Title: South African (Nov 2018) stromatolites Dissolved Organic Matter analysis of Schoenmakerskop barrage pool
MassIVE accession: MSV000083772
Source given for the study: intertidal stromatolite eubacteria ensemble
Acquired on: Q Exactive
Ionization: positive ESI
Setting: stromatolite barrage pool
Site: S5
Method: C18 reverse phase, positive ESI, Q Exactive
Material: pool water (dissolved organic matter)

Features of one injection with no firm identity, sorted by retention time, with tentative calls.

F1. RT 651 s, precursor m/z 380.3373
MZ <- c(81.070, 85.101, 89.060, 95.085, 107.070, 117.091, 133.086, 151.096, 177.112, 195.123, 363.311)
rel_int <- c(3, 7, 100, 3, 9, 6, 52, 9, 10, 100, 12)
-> Likely 3,6,9,12-Tetraoxatetracosan-1-ol, CCCCCCCCCCCCOCCOCCOCCOCCO or a close isomer (C20H42O5, [M+NH4]+). Class: Organooxygen compounds.
Peak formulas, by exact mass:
  85.101 = C6H13+
  107.070 = C4H11O3+
  117.091 = C6H13O2+
  151.096 = C6H15O4+
  195.123 = C8H19O5+ (loss of C12H27N)
  363.311 = C20H43O5+ (loss of NH3)
Structure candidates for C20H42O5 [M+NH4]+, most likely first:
  3,6,9,12-Tetraoxatetracosan-1-ol, CCCCCCCCCCCCOCCOCCOCCOCCO (0.81)
  2-[2-[2-[2-(3-methylundecoxy)ethoxy]ethoxy]ethoxy]ethanol, CCCCCCCCC(C)CCOCCOCCOCCOCCO (0.06)
  something else (0.13)

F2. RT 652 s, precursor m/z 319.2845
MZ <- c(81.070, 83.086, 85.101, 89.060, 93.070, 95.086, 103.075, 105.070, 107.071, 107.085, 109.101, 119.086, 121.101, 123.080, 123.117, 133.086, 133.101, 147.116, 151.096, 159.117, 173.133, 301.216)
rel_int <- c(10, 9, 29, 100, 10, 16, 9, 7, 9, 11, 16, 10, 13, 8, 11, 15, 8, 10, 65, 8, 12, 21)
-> Ion formula probably C18H39O4+. A better scan would help confirm this.
Peak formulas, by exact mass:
  81.070 = C6H9+
  83.086 = C6H11+
  85.101 = C6H13+
  93.070 = C7H9+
  95.086 = C7H11+
  103.075 = C5H11O2+
  105.070 = C8H9+
  107.071 = C4H11O3+
  107.085 = C8H11+
  109.101 = C8H13+
  119.086 = C9H11+
  123.117 = C9H15+ (loss of C9H24O4)
  147.116 = C11H15+ (loss of C7H24O4)
  151.096 = C6H15O4+ (loss of C12H24)

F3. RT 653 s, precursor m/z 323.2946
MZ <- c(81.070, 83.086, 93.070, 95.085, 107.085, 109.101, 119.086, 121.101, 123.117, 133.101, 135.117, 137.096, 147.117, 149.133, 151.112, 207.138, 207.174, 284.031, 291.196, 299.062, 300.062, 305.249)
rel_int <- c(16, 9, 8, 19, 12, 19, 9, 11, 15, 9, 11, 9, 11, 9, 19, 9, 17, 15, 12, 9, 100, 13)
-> C21H39O2+; most likely C21H38O2 as [M+H]+. No structure assigned.
Peak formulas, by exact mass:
  81.070 = C6H9+
  83.086 = C6H11+
  93.070 = C7H9+
  95.085 = C7H11+
  107.085 = C8H11+
  109.101 = C8H13+
  119.086 = C9H11+
  123.117 = C9H15+
  135.117 = C10H15+ (loss of C11H24O2)
  137.096 = C9H13O+ (loss of C12H26O)
  147.117 = C11H15+ (loss of C10H24O2)
  149.133 = C11H17+ (loss of C10H22O2)
  151.112 = C10H15O+ (loss of C11H24O)
  207.174 = C14H23O+ (loss of C7H16O)

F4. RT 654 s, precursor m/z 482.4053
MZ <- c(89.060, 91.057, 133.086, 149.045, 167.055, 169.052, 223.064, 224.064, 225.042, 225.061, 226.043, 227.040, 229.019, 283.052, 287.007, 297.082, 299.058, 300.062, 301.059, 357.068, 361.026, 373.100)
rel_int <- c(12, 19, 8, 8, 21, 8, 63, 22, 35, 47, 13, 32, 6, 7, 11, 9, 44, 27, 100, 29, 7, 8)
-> C25H56NO7+; most likely C25H52O7 as [M+NH4]+. No structure assigned. Much of the strong signal is not assigned to this ion.

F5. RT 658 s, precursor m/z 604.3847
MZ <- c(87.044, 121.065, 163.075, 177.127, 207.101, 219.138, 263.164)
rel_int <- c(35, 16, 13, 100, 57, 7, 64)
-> Likely Cc1cc(CCC(=O)OCCOCCOCCOC(=O)CCc2cc(C)c(O)c(C(C)(C)C)c2)cc(C(C)(C)C)c1O (C34H50O8, [M+NH4]+). Class: Benzene and substituted derivatives.
Peak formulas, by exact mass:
  87.044 = C4H7O2+
  121.065 = C8H9O+
  163.075 = C10H11O2+
  177.127 = C12H17O+
  207.101 = C12H15O3+
  219.138 = C14H19O2+
  263.164 = C16H23O3+
Structure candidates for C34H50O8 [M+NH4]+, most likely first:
  Cc1cc(CCC(=O)OCCOCCOCCOC(=O)CCc2cc(C)c(O)c(C(C)(C)C)c2)cc(C(C)(C)C)c1O (0.84)
  something else (0.16)

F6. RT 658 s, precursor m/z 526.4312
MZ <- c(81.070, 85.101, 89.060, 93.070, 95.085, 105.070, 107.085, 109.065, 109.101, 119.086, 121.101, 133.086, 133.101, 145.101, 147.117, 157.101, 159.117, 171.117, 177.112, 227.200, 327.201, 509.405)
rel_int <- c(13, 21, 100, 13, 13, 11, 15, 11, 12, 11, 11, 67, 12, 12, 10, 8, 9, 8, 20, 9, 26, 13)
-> Ion formula probably C27H60NO8+.
Peak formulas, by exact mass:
  81.070 = C6H9+
  85.101 = C6H13+
  93.070 = C7H9+
  95.085 = C7H11+
  105.070 = C8H9+
  107.085 = C8H11+
  109.065 = C7H9O+
  109.101 = C8H13+
  119.086 = C9H11+
  145.101 = C11H13+
  147.117 = C11H15+
  157.101 = C12H13+
  159.117 = C12H15+
  171.117 = C13H15+
  227.200 = C14H27O2+
  327.201 = C14H31O8+ (loss of C13H29N)
  509.405 = C27H57O8+ (loss of NH3)

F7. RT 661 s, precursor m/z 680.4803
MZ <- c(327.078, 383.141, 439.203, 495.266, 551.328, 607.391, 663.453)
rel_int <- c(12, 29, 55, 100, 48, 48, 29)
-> Likely Tris(2,4-di-tert-butylphenyl)phosphate, CC(C)(C)c1ccc(OP(=O)(Oc2ccc(C(C)(C)C)cc2C(C)(C)C)Oc2ccc(C(C)(C)C)cc2C(C)(C)C)c(C(C)(C)C)c1 (C42H63O4P, [M+NH4]+). Class: Organic phosphoric acids and derivatives.
Peak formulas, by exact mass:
  327.078 = C18H16O4P+
  383.141 = C22H24O4P+
  439.203 = C26H32O4P+
  495.266 = C30H40O4P+ (loss of C12H27N)
  551.328 = C34H48O4P+ (loss of C8H19N)
  607.391 = C38H56O4P+ (loss of C4H11N)
  663.453 = C42H64O4P+ (loss of NH3)
Structure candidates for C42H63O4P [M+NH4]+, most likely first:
  Tris(2,4-di-tert-butylphenyl)phosphate, CC(C)(C)c1ccc(OP(=O)(Oc2ccc(C(C)(C)C)cc2C(C)(C)C)Oc2ccc(C(C)(C)C)cc2C(C)(C)C)c(C(C)(C)C)c1 (0.84)
  something else (0.16)

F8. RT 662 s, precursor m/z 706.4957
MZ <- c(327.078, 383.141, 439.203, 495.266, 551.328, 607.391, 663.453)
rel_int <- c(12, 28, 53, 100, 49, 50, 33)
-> Tentative formulas, best first: C44H69NO4P+ (93% of fragment height). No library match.

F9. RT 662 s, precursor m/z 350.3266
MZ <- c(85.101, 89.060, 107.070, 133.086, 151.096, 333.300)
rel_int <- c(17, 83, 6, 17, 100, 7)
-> [M+NH4]+ of C19H40O4; a weak lead is 2-[2-(2-tridecoxyethoxy)ethoxy]ethanol, CCCCCCCCCCCCCOCCOCCOCCO or something close to it. Class: Organooxygen compounds.
Peak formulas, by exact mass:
  85.101 = C6H13+
  107.070 = C4H11O3+
  151.096 = C6H15O4+ (loss of C13H29N)
  333.300 = C19H41O4+ (loss of NH3)
Structure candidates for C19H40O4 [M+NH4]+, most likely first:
  2-[2-(2-tridecoxyethoxy)ethoxy]ethanol, CCCCCCCCCCCCCOCCOCCOCCO (0.57)
  something else (0.43)

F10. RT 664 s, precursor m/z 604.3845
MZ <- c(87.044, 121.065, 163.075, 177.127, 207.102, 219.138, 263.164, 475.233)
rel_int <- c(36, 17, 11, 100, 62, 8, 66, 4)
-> Likely Cc1cc(CCC(=O)OCCOCCOCCOC(=O)CCc2cc(C)c(O)c(C(C)(C)C)c2)cc(C(C)(C)C)c1O (C34H50O8, [M+NH4]+). Class: Benzene and substituted derivatives.
Peak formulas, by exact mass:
  87.044 = C4H7O2+
  121.065 = C8H9O+
  163.075 = C10H11O2+
  177.127 = C12H17O+
  207.102 = C12H15O3+
  219.138 = C14H19O2+
  263.164 = C16H23O3+
Structure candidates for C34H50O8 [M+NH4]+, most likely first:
  Cc1cc(CCC(=O)OCCOCCOCCOC(=O)CCc2cc(C)c(O)c(C(C)(C)C)c2)cc(C(C)(C)C)c1O (0.84)
  something else (0.16)

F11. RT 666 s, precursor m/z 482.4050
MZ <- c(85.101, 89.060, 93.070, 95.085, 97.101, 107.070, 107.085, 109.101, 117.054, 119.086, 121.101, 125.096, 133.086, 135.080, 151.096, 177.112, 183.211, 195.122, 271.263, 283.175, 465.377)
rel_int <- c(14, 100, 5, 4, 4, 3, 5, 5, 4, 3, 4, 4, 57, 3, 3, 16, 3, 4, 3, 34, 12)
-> C25H56NO7+; most likely C25H52O7 as [M+NH4]+. No structure assigned.
Peak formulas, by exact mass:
  85.101 = C6H13+
  93.070 = C7H9+
  95.085 = C7H11+
  97.101 = C7H13+
  107.085 = C8H11+
  109.101 = C8H13+
  283.175 = C12H27O7+ (loss of C13H29N)
  465.377 = C25H53O7+ (loss of NH3)
Structure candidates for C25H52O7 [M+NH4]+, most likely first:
  CCCCCCCCCCCCCOCCOCCOCCOCCOCCOCCO (0.13)
  CCCCCCCCCCCC(C)OCCOCCOCCOCCOCCOCCO (in silico) (0.07)
  something else (0.80)

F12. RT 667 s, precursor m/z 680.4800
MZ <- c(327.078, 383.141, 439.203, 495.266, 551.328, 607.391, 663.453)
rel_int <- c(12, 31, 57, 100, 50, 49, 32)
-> Likely Tris(2,4-di-tert-butylphenyl)phosphate, CC(C)(C)c1ccc(OP(=O)(Oc2ccc(C(C)(C)C)cc2C(C)(C)C)Oc2ccc(C(C)(C)C)cc2C(C)(C)C)c(C(C)(C)C)c1 (C42H63O4P, [M+NH4]+). Class: Organic phosphoric acids and derivatives.
Peak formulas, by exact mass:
  327.078 = C18H16O4P+
  383.141 = C22H24O4P+
  439.203 = C26H32O4P+
  495.266 = C30H40O4P+ (loss of C12H27N)
  551.328 = C34H48O4P+ (loss of C8H19N)
  607.391 = C38H56O4P+ (loss of C4H11N)
  663.453 = C42H64O4P+ (loss of NH3)
Structure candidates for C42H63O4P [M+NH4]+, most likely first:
  Tris(2,4-di-tert-butylphenyl)phosphate, CC(C)(C)c1ccc(OP(=O)(Oc2ccc(C(C)(C)C)cc2C(C)(C)C)Oc2ccc(C(C)(C)C)cc2C(C)(C)C)c(C(C)(C)C)c1 (0.84)
  something else (0.16)

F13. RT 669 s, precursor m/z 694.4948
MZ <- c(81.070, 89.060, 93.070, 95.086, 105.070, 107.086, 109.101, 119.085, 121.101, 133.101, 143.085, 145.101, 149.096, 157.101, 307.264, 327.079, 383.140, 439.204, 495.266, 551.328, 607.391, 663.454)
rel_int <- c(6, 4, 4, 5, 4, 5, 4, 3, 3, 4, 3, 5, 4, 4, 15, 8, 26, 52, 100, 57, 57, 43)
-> By mass alone: 145.101 C11H13+, 95.086 C7H11+, 81.070 C6H9+. Formula: undetermined. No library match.

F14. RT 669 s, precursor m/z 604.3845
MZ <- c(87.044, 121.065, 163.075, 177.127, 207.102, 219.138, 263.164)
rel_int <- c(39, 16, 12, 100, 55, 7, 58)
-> Likely Cc1cc(CCC(=O)OCCOCCOCCOC(=O)CCc2cc(C)c(O)c(C(C)(C)C)c2)cc(C(C)(C)C)c1O (C34H50O8, [M+NH4]+). Class: Benzene and substituted derivatives.
Peak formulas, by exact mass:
  87.044 = C4H7O2+
  121.065 = C8H9O+
  163.075 = C10H11O2+
  177.127 = C12H17O+
  207.102 = C12H15O3+
  219.138 = C14H19O2+
  263.164 = C16H23O3+
Structure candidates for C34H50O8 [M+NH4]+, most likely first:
  Cc1cc(CCC(=O)OCCOCCOCCOC(=O)CCc2cc(C)c(O)c(C(C)(C)C)c2)cc(C(C)(C)C)c1O (0.84)
  something else (0.16)

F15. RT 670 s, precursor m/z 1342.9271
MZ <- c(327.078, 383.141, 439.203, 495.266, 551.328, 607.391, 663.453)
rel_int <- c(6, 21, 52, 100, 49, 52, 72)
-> Ion formula probably C84H130NO8P2+. Another ion of the same compound would help confirm this. Much of the strong signal is not assigned to this ion.
